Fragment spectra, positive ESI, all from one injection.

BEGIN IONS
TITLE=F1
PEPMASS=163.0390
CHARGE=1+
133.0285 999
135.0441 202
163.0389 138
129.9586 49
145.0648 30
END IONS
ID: Ion C9H7O3+, likely [M+H]+ of C9H6O3; structure open. Observed at 42.8 min.
Ranked candidates for C9H6O3 [M+H]+: 4-Methylphthalic anhydride, Cc1ccc2c(c1)C(=O)OC2=O, p=0.07; 1a,7b-dihydrooxireno[2,3-c]isochromen-3-one, O=C1OC2OC2c2ccccc21, p=0.05; none of these, p=0.88
Peak assignments: m/z 133.0285 C8H5O2+ loss of CH2O; m/z 135.0441 C8H7O2+ loss of CO; m/z 163.0389 precursor

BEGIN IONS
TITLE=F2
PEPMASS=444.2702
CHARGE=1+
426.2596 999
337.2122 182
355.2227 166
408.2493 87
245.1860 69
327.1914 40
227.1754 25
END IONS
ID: Precursor loses H2O to 426.2596. Ranked ion formulas (unconfirmed): C21H38N3O7+ 0.68. If right, neutral C21H37N3O7, [M+H]+. Under C21H38N3O7+: fragments: 426.2596 C21H36N3O6+, 408.2493 C21H34N3O5+, 355.2227 C18H31N2O5+, 337.2122 C18H29N2O4+, 245.1860 C12H25N2O3+. Observed at 42.0 min.

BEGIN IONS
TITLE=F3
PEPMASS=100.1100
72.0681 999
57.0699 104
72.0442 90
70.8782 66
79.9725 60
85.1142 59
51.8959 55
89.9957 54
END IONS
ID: No annotation. Observed at 42.2 min.

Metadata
Source given for the study: environmental samples
Mass spectrometer: LTQ Orbitrap Velos Pro
Preparation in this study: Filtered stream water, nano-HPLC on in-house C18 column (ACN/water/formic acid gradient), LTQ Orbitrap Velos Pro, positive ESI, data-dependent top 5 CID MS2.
Microcosm type: abiotic
Treatment: DBNPA biocide
Time: day 0
Material: stream water
Setting: Laurel stream
Health: hydraulic fracturing impacted
Project: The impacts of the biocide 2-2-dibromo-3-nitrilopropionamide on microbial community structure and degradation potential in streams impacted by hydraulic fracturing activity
